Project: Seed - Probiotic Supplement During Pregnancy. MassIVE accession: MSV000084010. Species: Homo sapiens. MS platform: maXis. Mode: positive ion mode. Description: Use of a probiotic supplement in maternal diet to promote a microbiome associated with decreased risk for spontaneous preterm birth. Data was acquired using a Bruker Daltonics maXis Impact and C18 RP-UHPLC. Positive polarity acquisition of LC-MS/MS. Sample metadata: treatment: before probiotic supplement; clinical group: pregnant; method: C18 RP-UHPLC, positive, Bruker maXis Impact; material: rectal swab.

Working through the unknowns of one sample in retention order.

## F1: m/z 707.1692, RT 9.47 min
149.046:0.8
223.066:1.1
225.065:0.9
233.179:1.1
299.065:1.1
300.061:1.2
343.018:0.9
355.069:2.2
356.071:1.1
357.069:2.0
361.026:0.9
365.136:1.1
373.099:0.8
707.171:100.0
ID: Reads as siloxane background ion. This scan alone may not settle the call. Estimated probability 0.93.

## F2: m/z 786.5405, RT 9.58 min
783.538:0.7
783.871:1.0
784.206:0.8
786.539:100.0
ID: Best ion formula, uncertain: C44H78NNaO7P+. This ion alone may not settle the call.

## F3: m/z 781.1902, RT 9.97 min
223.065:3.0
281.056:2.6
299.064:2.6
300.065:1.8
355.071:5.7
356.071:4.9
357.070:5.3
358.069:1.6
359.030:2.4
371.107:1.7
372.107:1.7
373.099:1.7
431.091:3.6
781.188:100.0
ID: Reads as siloxane background ion. This scan alone may not settle the call. Estimated probability 0.82.
